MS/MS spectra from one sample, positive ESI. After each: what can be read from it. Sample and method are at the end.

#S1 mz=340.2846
strong (>30%): 102.0553 [C4H8NO2+] 263.2407 280.2632 [C18H34NO+ (loss of C2H4O2)]
medium (5-30%): 81.0704 [C6H9+] 83.0861 [C6H11+] 93.0703 [C7H9+] 95.0859 [C7H11+] 107.0858 [C8H11+] 109.0650 [C7H9O+] 109.1014 [C8H13+] 262.2527 [C18H32N+ (loss of C2H6O3)] 264.2398 281.2666 322.2736 [C20H36NO2+ (loss of H2O)]
Interpretation: Composition C20H38NO3+; not identified further. Confidence 1.00. Observed at 5.0 min.
Possible structures for C20H37NO3 [M+H]+ (probability): 0.19 N-[(E,2S)-1-hydroxy-3-oxooctadec-4-en-2-yl]acetamide, CCCCCCCCCCCCCC=CC(=O)C(CO)NC(C)=O | 0.81 other

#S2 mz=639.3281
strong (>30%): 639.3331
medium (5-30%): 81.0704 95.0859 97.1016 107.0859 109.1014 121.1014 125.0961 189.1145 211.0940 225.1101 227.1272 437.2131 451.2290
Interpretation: Fragments with one fitting formula: 109.1014 C8H13+, 107.0859 C8H11+, 97.1016 C7H13+, 95.0859 C7H11+, 81.0704 C6H9+. Observed at 5.0 min.

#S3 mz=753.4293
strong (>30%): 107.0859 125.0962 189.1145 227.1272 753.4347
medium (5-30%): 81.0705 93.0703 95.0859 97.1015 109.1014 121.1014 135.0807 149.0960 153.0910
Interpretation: Fragments with one fitting formula: 149.0960 C10H13O+, 109.1014 C8H13+, 107.0859 C8H11+, 97.1015 C7H13+, 95.0859 C7H11+, 93.0703 C7H9+, 81.0705 C6H9+. Observed at 5.0 min.

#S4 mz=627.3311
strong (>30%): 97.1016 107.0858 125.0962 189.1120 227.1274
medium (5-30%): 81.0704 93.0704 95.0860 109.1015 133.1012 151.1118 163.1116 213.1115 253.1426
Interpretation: Fragments with one fitting formula: 151.1118 C10H15O+, 109.1015 C8H13+, 107.0858 C8H11+, 97.1016 C7H13+, 95.0860 C7H11+, 93.0704 C7H9+, 81.0704 C6H9+. Formula candidates: C39H47O7+ (100% of fragment height). Observed at 5.0 min.

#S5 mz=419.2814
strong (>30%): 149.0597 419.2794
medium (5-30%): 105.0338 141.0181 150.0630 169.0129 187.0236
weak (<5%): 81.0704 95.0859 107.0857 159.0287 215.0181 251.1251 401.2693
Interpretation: Formula candidates: C22H43O5S+ (76% of fragment height). Observed at 5.0 min.

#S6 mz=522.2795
strong (>30%): 337.2733 [C21H37O3+]
medium (5-30%): 81.0704 [C6H9+] 83.0860 [C6H11+] 88.0398 [C3H6NO2+] 93.0703 [C7H9+] 95.0859 [C7H11+] 97.1016 [C7H13+] 106.0502 [C3H8NO3+] 107.0858 [C8H11+] 109.1015 [C8H13+] 121.1012 184.0732 [C5H15NO4P+] 338.2766
weak (<5%): 123.1169 [C9H15+]
Interpretation: Likely the lipid LPS 18:2 (C24H44NO9P, [M+H]+). Confidence 0.82. Observed at 5.0 min.

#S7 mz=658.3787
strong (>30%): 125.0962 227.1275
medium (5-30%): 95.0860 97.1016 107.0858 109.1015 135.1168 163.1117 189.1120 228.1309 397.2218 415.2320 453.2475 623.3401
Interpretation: Mass differences fit H2O + NH3 to 623.3401. Formula candidates: C33H56NO12+ (92% of fragment height). Top candidate: [M+NH4]+ of C33H52O12. Assuming C33H56NO12+: fragments: 623.3401 C33H51O11+, 453.2475 C24H37O8+, 415.2320 C21H35O8+, 397.2218 C21H33O7+, 227.1275 C12H19O4+, 189.1120 C9H17O4+, 163.1117 C11H15O+, 135.1168 C10H15+, 109.1015 C8H13+, 107.0858 C8H11+, 97.1016 C7H13+, 95.0860 C7H11+. Observed at 5.1 min.

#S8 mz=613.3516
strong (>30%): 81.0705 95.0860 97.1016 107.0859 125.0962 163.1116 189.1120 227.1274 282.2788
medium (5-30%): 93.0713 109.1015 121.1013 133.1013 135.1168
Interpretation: Fragments with one fitting formula: 163.1116 C11H15O+, 135.1168 C10H15+, 109.1015 C8H13+, 107.0859 C8H11+, 97.1016 C7H13+, 95.0860 C7H11+, 81.0705 C6H9+. Observed at 5.1 min.

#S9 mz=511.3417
strong (>30%): 511.3396 [C30H48NaO5+ (precursor)]
medium (5-30%): 81.0705 [C6H9+] 93.0703 [C7H9+] 95.0859 [C7H11+] 107.0859 [C8H11+] 109.1015 [C8H13+] 125.0962 325.2734 [C20H37O3+] 326.2770 467.2612
weak (<5%): 99.0446 [C5H7O2+] 121.1013 123.0805 127.1119 [C8H15O+]
Interpretation: Tentative composition C30H48NaO5+. Confidence 0.62. Observed at 5.1 min.

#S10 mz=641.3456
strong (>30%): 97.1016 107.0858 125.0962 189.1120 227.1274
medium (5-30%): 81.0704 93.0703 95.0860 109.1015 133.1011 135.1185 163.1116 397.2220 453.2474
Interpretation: Fragments with one fitting formula: 163.1116 C11H15O+, 109.1015 C8H13+, 107.0858 C8H11+, 97.1016 C7H13+, 95.0860 C7H11+, 93.0703 C7H9+, 81.0704 C6H9+. Observed at 5.1 min.

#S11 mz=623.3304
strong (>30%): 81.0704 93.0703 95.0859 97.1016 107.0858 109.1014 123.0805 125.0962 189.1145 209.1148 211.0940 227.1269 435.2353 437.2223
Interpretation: Fragments with one fitting formula: 109.1014 C8H13+, 107.0858 C8H11+, 97.1016 C7H13+, 95.0859 C7H11+, 93.0703 C7H9+, 81.0704 C6H9+. Observed at 5.1 min.

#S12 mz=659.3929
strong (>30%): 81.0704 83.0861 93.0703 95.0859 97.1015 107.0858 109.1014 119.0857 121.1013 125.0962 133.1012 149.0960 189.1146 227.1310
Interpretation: Fragments with one fitting formula: 149.0960 C10H13O+, 119.0857 C9H11+, 109.1014 C8H13+, 107.0858 C8H11+, 97.1015 C7H13+, 95.0859 C7H11+, 93.0703 C7H9+, 83.0861 C6H11+, 81.0704 C6H9+. Observed at 5.1 min.

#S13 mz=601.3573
strong (>30%): 97.1015 [C7H13+] 107.0858 [C8H11+] 125.0962 189.1120 [C9H17O4+] 227.1274 [C12H19O4+] 397.2213 [C21H33O7+] 415.2319 [C21H35O8+]
medium (5-30%): 81.0704 [C6H9+] 83.0860 [C6H11+] 93.0703 [C7H9+] 95.0860 [C7H11+] 109.1014 [C8H13+] 133.1012 153.0908 [C9H13O2+]
Interpretation: Tentative composition C31H53O11+. This ion alone may not settle the call. Confidence 0.83. Observed at 5.1 min.

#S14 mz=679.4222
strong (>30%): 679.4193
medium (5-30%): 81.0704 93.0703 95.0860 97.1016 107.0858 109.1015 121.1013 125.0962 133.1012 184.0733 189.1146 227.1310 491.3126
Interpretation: Fragments with one fitting formula: 109.1015 C8H13+, 107.0858 C8H11+, 97.1016 C7H13+, 95.0860 C7H11+, 93.0703 C7H9+, 81.0704 C6H9+. Observed at 5.1 min.

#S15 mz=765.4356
strong (>30%): 765.4373 [C39H66NaO13+ (precursor)]
medium (5-30%): 81.0704 [C6H9+] 93.0704 [C7H9+] 95.0860 [C7H11+] 97.1016 [C7H13+] 107.0859 [C8H11+] 109.1014 [C8H13+] 125.0962 189.1119 [C9H17O4+] 211.0939 [C9H16NaO4+] 227.1273 [C12H19O4+] 351.2143 [C18H32NaO5+] 437.2122 577.3340 [C30H50NaO9+]
Interpretation: C39H66NaO13+; most likely C39H66O13 as [M+Na]+. No structure assigned. This ion alone may not settle the call. Confidence 0.76. Observed at 5.2 min.

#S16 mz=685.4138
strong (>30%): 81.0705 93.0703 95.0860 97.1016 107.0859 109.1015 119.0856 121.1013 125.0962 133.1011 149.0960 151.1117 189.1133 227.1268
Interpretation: Fragments with one fitting formula: 151.1117 C10H15O+, 149.0960 C10H13O+, 119.0856 C9H11+, 109.1015 C8H13+, 107.0859 C8H11+, 97.1016 C7H13+, 95.0860 C7H11+, 93.0703 C7H9+, 81.0705 C6H9+. Observed at 5.2 min.

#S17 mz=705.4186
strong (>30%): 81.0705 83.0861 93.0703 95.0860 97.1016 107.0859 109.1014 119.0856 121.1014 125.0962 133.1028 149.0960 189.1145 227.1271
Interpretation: Fragments with one fitting formula: 149.0960 C10H13O+, 119.0856 C9H11+, 109.1014 C8H13+, 107.0859 C8H11+, 97.1016 C7H13+, 95.0860 C7H11+, 93.0703 C7H9+, 83.0861 C6H11+, 81.0705 C6H9+. Observed at 5.2 min.

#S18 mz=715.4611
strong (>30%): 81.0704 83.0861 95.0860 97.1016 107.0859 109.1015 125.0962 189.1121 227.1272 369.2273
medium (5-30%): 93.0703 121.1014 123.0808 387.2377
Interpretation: Fragments with one fitting formula: 109.1015 C8H13+, 107.0859 C8H11+, 97.1016 C7H13+, 95.0860 C7H11+, 93.0703 C7H9+, 83.0861 C6H11+, 81.0704 C6H9+. Formula candidates: C38H67O12+ (100% of fragment height). Observed at 5.2 min.

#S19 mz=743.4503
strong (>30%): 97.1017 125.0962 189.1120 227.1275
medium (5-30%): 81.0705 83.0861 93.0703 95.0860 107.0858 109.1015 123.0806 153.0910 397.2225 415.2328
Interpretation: Fragments with one fitting formula: 109.1015 C8H13+, 107.0858 C8H11+, 97.1017 C7H13+, 95.0860 C7H11+, 93.0703 C7H9+, 83.0861 C6H11+, 81.0705 C6H9+. Formula candidates: C46H63O8+ (93% of fragment height). Observed at 5.2 min.

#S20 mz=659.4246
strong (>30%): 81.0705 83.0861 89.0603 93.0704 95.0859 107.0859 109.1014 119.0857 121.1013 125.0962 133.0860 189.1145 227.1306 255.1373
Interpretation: Fragments with one fitting formula: 119.0857 C9H11+, 109.1014 C8H13+, 107.0859 C8H11+, 95.0859 C7H11+, 93.0704 C7H9+, 89.0603 C4H9O2+, 83.0861 C6H11+, 81.0705 C6H9+. Often a marker: 89.0603 (polyethylene glycol unit); isomers are possible. Observed at 5.2 min.

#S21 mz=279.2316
strong (>30%): 81.0704 [C6H9+] 95.0859 [C7H11+] 109.1015 [C8H13+] 123.1169 [C9H15+] 149.0233
medium (5-30%): 83.0861 [C6H11+] 93.0703 [C7H9+] 107.0858 [C8H11+] 109.0651 [C7H9O+] 119.0857 [C9H11+] 121.1013 133.1012 135.1168 [C10H15+] 137.1342
Interpretation: Likely the lipid FA 18:3 (C18H30O2, [M+H]+). Confidence 0.81. Observed at 5.2 min.

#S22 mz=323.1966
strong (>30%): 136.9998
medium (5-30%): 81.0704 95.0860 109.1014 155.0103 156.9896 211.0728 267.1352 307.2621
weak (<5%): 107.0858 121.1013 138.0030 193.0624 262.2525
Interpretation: Fragments with one fitting formula: 109.1014 C8H13+, 95.0860 C7H11+, 81.0704 C6H9+. Formula candidates: C15H32O5P+ (77% of fragment height). Observed at 5.2 min.

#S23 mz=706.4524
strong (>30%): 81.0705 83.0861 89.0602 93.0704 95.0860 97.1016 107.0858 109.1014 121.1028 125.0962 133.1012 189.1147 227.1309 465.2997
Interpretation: Fragments with one fitting formula: 109.1014 C8H13+, 107.0858 C8H11+, 97.1016 C7H13+, 95.0860 C7H11+, 93.0704 C7H9+, 89.0602 C4H9O2+, 83.0861 C6H11+, 81.0705 C6H9+. Often a marker: 89.0602 (polyethylene glycol unit); isomers are possible. Observed at 5.2 min.

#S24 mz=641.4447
strong (>30%): 81.0704 [C6H9+] 93.0703 [C7H9+] 95.0860 [C7H11+] 107.0858 [C8H11+] 109.1015 [C8H13+] 121.1012 125.0961 137.1324 [C10H17+] 155.1429 [C10H19O+] 229.1587 [C16H21O+] 241.1588 [C17H21O+] 435.3261 623.4320 624.4351
Interpretation: Tentative composition C32H65O12+. A better scan would help confirm this. Confidence 0.65. Observed at 5.2 min.
Possible structures for C32H64O12 [M+H]+ (probability): 0.41 CCCCCCCCCCCC(=O)OCCOCCOCCOCCOCCOCCOCCOCCOCCOCCO | 0.59 other

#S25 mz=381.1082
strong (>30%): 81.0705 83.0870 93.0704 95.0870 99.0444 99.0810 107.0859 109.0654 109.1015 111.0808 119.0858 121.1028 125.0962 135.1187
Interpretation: Fragments with one fitting formula: 119.0858 C9H11+, 111.0808 C7H11O+, 109.1015 C8H13+, 109.0654 C7H9O+, 107.0859 C8H11+, 99.0810 C6H11O+, 99.0444 C5H7O2+, 93.0704 C7H9+, 81.0705 C6H9+. Observed at 5.4 min.

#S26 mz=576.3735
strong (>30%): 97.1016 [C7H13+] 125.0962 189.1121 [C9H17O4+] 227.1276 [C12H19O4+] 371.2426 [C20H35O6+] 397.2219 541.3367 [C29H49O9+ (loss of H2O + NH3)]
medium (5-30%): 107.0859 [C8H11+] 127.1118 [C8H15O+] 171.1015 [C9H15O3+] 228.1311 372.2460 415.2321 [C21H35O8+] 542.3401
Interpretation: Tentative composition C29H54NO10+. Observed at 5.4 min.

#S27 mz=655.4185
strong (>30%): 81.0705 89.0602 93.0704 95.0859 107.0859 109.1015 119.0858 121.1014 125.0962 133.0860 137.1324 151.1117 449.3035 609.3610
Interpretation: Fragments with one fitting formula: 151.1117 C10H15O+, 137.1324 C10H17+, 119.0858 C9H11+, 109.1015 C8H13+, 107.0859 C8H11+, 95.0859 C7H11+, 93.0704 C7H9+, 89.0602 C4H9O2+, 81.0705 C6H9+. Often a marker: 89.0602 (polyethylene glycol unit); isomers are possible. Formula candidates: C37H60NaO8+ (95% of fragment height); C39H59O8+ (95% of fragment height). Observed at 5.4 min.

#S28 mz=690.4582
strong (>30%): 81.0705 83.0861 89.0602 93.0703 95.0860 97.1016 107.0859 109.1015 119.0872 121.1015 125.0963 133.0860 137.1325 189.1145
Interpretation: Formula candidates: C39H64NO9+ (91% of fragment height). Top candidate: [M+H]+ of C39H63NO9. Assuming C39H64NO9+: assigned ions: 137.1325 C10H17+, 109.1015 C8H13+, 107.0859 C8H11+, 97.1016 C7H13+, 95.0860 C7H11+, 93.0703 C7H9+, 83.0861 C6H11+, 81.0705 C6H9+. Observed at 5.4 min.

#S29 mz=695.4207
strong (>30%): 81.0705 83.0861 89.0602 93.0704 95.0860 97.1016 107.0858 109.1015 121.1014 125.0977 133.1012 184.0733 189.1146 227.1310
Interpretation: Fragments with one fitting formula: 109.1015 C8H13+, 107.0858 C8H11+, 97.1016 C7H13+, 95.0860 C7H11+, 93.0704 C7H9+, 89.0602 C4H9O2+, 83.0861 C6H11+, 81.0705 C6H9+. Often a marker: 89.0602 (polyethylene glycol unit); isomers are possible. Observed at 5.4 min.

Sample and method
Organism: Homo sapiens
Instrument: Q Exactive
Sample metadata: material: skin swab
Project: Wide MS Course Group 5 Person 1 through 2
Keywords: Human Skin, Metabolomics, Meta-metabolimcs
